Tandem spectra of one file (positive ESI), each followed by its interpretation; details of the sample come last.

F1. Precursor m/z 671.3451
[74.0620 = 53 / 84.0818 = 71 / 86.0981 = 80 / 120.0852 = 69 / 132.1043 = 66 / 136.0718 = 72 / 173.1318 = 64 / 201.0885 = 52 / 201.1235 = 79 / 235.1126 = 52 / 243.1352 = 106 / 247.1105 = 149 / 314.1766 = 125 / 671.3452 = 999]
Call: Tentative composition C38H47N4O7+. tR 3.5 min.

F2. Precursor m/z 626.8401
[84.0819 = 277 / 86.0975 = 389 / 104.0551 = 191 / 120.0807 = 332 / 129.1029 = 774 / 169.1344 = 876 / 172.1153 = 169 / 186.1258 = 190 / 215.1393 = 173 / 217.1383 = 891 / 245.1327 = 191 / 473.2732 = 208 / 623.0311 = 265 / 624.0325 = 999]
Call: Small ions: 129.1029 C6H13N2O+, 86.0975 C5H12N+, 84.0819 C5H10N+. tR 3.5 min.

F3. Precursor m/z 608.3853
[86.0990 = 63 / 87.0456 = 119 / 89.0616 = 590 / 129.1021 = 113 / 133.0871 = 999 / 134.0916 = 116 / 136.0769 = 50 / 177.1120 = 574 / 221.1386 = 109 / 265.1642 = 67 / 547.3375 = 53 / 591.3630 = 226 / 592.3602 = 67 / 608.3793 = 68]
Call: Neutral losses: NH3 to 591.3630. Ion formula C26H58NO14+; adduct and structure open. A better scan would help confirm this. tR 3.4 min.

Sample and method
Sample origin: Homo sapiens
Acquired on: maXis
Study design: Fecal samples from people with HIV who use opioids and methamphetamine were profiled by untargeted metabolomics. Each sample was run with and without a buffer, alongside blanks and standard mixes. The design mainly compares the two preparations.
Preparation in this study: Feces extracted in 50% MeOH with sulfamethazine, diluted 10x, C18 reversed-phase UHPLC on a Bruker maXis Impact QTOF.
Material: feces
Method: C18 RP-UHPLC, Bruker maXis Impact
Clinical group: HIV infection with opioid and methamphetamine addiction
Extract: 50% methanol
Treatment: with buffer
Dataset: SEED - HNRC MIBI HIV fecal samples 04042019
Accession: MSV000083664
